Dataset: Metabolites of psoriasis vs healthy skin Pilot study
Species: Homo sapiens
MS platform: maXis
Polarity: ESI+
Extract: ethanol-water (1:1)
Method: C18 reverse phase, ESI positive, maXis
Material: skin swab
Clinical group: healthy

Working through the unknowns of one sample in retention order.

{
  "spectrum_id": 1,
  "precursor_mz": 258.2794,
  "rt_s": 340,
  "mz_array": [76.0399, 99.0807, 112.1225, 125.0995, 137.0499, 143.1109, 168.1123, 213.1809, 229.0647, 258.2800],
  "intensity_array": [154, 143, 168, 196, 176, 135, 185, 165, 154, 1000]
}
No formula scored well. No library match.

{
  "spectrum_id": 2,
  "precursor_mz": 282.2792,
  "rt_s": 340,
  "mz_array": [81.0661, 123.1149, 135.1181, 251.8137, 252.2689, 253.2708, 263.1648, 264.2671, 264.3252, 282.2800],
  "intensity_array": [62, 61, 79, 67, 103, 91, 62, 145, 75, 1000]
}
Ion formula C18H36NO+; adduct and structure open.

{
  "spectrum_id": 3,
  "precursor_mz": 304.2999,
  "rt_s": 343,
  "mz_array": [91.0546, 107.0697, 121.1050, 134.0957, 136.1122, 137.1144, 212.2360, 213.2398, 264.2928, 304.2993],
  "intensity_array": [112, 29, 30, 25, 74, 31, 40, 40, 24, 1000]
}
Ion formula C21H38N+; adduct and structure open.

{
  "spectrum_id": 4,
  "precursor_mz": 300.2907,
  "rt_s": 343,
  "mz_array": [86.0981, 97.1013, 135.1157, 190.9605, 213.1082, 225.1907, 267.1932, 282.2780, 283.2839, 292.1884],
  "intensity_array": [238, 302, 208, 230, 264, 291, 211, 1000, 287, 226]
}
Ion formula C18H38NO2+; adduct and structure open. Much of the strong signal is not assigned to this ion.

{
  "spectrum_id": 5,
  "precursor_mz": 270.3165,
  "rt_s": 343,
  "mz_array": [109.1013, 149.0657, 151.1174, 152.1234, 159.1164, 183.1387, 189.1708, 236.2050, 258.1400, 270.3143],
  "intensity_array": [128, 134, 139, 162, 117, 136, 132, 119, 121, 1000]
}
Ion formula probably C18H40N+. This scan alone may not settle the call.

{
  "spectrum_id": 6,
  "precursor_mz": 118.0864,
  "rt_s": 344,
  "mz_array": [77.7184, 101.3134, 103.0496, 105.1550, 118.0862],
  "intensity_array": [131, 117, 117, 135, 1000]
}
Ion formula probably C5H12NO2+. This scan alone may not settle the call.

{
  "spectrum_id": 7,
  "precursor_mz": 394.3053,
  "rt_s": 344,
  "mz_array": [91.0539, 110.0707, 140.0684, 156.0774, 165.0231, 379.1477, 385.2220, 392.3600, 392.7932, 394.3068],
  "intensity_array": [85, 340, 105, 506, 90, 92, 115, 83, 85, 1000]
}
Ion formula probably C22H40N3O3+.

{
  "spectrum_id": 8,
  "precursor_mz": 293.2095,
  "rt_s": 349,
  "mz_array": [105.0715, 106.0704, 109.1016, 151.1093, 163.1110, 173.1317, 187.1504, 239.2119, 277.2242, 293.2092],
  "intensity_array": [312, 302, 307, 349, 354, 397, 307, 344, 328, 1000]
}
By mass alone: 173.1317 C13H17+, 109.1016 C8H13+. No formula scored well. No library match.

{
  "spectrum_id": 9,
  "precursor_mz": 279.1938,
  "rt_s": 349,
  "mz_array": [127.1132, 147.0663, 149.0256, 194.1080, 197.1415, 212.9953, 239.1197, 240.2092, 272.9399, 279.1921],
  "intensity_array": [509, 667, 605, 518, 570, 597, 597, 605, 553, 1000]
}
Ion formula probably C15H28NaO3+. Another ion of the same compound would help confirm this. Much of the strong signal is not assigned to this ion.

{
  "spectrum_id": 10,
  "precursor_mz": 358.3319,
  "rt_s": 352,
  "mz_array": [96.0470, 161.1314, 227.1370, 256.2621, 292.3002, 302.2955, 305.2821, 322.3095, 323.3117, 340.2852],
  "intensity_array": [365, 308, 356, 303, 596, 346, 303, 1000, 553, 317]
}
Ion formula C21H44NO3+; adduct and structure open. Much of the strong signal is not assigned to this ion.

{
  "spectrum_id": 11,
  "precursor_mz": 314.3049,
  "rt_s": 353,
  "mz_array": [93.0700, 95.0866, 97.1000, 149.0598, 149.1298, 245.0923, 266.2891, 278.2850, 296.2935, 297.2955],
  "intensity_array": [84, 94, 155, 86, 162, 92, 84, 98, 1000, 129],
  "assignment": ["C7H9+", "", "", "", "", "", "", "C19H36N+ (loss of 2 H2O)", "C19H38NO+ (loss of H2O)", ""]
}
Ion formula probably C19H40NO2+.

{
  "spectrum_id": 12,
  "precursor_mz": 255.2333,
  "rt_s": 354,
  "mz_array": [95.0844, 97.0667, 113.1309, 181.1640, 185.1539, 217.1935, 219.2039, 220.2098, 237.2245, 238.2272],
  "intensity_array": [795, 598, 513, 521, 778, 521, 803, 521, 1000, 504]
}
Ion formula probably C16H31O2+. This scan alone may not settle the call. Much of the strong signal is not assigned to this ion.

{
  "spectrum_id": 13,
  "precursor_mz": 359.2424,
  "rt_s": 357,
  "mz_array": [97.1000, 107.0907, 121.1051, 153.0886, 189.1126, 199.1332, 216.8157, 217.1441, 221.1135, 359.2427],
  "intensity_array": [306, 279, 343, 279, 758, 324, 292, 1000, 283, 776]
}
No formula scored well. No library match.

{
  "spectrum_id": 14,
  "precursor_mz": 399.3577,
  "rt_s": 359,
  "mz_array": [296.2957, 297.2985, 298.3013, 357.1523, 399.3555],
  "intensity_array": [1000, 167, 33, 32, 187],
  "assignment": ["C19H38NO+", "", "", "", "C23H47N2O3+ precursor"]
}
Ion formula probably C23H47N2O3+. This scan alone may not settle the call.
Possible structures for C23H46N2O3 [M+H]+ (probability): pendecamaine, CCCCCCCCCCCCCCCC(=O)NCCC[N+](C)(C)CC(=O)[O-], p=31%; something else, p=69%

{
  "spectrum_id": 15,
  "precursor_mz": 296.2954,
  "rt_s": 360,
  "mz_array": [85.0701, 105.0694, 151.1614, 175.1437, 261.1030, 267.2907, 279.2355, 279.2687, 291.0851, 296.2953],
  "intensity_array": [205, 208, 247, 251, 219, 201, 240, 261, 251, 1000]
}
Ion formula C19H38NO+; adduct and structure open. Much of the strong signal is not assigned to this ion.

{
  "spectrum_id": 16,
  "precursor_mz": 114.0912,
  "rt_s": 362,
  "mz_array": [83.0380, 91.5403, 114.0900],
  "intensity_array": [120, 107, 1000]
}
Ion formula C6H12NO+; adduct and structure open. This scan alone may not settle the call.

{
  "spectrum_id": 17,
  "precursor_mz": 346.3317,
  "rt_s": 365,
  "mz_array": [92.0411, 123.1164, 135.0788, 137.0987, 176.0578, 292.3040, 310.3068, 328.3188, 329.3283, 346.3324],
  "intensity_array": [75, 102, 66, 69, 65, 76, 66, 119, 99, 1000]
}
Ion formula probably C20H44NO3+.

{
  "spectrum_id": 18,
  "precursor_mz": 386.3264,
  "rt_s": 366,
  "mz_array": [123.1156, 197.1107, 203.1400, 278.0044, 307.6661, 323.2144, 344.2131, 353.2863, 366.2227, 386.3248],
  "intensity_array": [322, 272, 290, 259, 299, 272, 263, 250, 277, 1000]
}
Ion formula probably C22H44NO4+. This scan alone may not settle the call. Much of the strong signal is not assigned to this ion.

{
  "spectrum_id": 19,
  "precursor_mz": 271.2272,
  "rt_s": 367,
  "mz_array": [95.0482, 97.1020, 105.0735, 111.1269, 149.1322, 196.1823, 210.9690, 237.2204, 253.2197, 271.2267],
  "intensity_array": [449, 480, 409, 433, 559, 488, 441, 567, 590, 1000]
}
Ion formula probably C16H31O3+.

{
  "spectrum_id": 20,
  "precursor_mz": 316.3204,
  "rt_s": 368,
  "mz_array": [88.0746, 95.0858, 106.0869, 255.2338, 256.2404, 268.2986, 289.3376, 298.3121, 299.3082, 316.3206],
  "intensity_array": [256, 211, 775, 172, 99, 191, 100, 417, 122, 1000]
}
Ion formula C19H42NO2+; adduct and structure open. This scan alone may not settle the call.

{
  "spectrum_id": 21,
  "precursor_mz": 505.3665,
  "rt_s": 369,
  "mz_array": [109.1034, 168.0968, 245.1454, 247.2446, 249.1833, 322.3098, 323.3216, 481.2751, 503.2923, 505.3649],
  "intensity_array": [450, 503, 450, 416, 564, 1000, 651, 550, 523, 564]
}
Ion formula probably C26H53N2O5S+. This scan alone may not settle the call.

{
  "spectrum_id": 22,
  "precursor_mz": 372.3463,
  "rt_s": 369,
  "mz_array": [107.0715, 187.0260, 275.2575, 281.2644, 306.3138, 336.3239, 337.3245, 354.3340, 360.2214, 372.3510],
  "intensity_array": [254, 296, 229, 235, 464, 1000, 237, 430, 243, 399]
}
Ion formula probably C22H46NO3+. This scan alone may not settle the call.

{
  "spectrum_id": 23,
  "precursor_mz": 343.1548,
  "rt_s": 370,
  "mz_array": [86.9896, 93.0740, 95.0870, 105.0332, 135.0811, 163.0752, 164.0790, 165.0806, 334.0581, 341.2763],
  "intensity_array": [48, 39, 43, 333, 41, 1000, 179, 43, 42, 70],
  "assignment": ["", "", "", "C7H5O+", "C9H11O+", "C10H11O2+", "", "", "", ""]
}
Tentatively Di(propylene glycol) dibenzoate, CC(COCC(C)OC(=O)c1ccccc1)OC(=O)c1ccccc1 or a related isomer (C20H22O5, [M+H]+). This scan alone may not settle the call.
Possible structures for C20H22O5 [M+H]+ (probability): Di(propylene glycol) dibenzoate, CC(COCC(C)OC(=O)c1ccccc1)OC(=O)c1ccccc1, p=39%; 2-(2-benzoyloxypropoxy)propyl benzoate, CC(COC(=O)c1ccccc1)OCC(C)OC(=O)c1ccccc1, p=6%; 3-(3-benzoyloxypropoxy)propyl benzoate, O=C(OCCCOCCCOC(=O)c1ccccc1)c1ccccc1, p=5%; something else, p=50%

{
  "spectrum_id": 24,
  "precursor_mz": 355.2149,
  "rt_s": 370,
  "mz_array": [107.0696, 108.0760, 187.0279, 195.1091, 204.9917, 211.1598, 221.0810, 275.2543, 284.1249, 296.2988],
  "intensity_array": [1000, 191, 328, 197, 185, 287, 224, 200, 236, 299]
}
By mass alone: 107.0696 C4H11O3+. No formula scored well. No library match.

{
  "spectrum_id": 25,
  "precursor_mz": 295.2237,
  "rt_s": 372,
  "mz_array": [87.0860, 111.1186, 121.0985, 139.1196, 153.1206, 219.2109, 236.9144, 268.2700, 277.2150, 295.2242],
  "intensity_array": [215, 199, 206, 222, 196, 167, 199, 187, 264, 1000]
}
No formula scored well. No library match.

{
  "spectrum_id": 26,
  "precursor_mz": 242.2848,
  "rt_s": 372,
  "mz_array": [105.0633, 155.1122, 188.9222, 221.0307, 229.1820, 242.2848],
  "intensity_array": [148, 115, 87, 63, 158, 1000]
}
Ion formula probably C16H36N+.

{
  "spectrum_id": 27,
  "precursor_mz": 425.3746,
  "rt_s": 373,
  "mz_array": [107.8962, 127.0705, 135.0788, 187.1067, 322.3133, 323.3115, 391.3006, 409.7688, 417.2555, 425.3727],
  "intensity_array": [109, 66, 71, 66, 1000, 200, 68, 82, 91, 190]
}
Ion formula probably C25H49N2O3+.

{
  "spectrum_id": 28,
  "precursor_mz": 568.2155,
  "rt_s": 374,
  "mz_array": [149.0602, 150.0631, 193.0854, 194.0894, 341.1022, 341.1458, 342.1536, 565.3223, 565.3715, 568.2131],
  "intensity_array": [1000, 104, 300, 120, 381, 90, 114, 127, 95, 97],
  "assignment": ["C9H9O2+", "", "C11H13O3+", "", "C19H17O6+", "", "C16H24NO7+", "", "", "C30H34NO10+ precursor"]
}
Likely formula C30H30O10 ([M+NH4]+, ion C30H34NO10+). This scan alone may not settle the call.
Possible structures for C30H30O10 [M+NH4]+ (probability): O=C(OCCOCCOC(=O)c1ccccc1C(=O)OCCOCCOC(=O)c1ccccc1)c1ccccc1 (in silico), p=12%; O=C(OCCOCCOC(=O)c1ccc(C(=O)OCCOCCOC(=O)c2ccccc2)cc1)c1ccccc1 (in silico), p=5%; something else, p=83%

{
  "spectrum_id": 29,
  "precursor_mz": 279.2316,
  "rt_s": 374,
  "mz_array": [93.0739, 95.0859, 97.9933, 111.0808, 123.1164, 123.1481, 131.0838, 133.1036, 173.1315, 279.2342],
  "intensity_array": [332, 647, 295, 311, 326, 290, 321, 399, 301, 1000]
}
By mass alone: 123.1164 C9H15+, 111.0808 C7H11O+, 95.0859 C7H11+. No formula scored well. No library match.

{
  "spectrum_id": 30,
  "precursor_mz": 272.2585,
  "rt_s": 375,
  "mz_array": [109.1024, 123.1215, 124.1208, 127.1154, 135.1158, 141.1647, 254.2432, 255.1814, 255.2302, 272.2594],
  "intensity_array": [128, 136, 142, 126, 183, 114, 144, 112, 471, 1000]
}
Ion formula C16H34NO2+; adduct and structure open.

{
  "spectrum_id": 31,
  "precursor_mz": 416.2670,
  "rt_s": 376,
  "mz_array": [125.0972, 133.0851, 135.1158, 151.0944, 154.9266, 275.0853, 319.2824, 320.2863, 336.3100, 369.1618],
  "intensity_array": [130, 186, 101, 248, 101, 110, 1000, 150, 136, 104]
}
Losses from the precursor: SO3 to 336.3100. No formula scored well. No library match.

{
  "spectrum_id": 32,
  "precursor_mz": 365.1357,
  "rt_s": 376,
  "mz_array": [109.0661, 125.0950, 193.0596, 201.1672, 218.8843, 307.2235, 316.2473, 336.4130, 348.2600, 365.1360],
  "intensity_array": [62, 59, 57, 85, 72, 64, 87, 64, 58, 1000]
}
Ion formula C20H22NaO5+; adduct and structure open. Another ion of the same compound would help confirm this.

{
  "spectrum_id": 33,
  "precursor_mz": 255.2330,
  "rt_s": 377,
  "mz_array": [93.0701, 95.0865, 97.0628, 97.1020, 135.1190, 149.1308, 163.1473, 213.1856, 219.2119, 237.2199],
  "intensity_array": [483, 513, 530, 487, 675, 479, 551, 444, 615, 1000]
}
Ion formula C16H31O2+; adduct and structure open. Much of the strong signal is not assigned to this ion.

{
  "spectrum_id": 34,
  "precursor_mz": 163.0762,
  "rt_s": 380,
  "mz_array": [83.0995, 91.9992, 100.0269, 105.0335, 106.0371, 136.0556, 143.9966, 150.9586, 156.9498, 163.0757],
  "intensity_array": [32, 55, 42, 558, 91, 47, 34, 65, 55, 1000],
  "assignment": ["", "", "", "C7H5O+ (loss of C3H6O)", "", "", "", "", "", "C10H11O2+ precursor"]
}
Ion formula C10H11O2+; adduct and structure open. This scan alone may not settle the call.
Possible structures (probability): Allyl benzoate, C=CCOC(=O)c1ccccc1 as [M+H]+, p=30%; Benzoylacetone, CC(=O)CC(=O)c1ccccc1 as [M+H]+, p=9%; 3-hydroxypropyl benzoate, O=C(OCCCO)c1ccccc1 as [M+H-H2O]+, p=5%; something else, p=56%
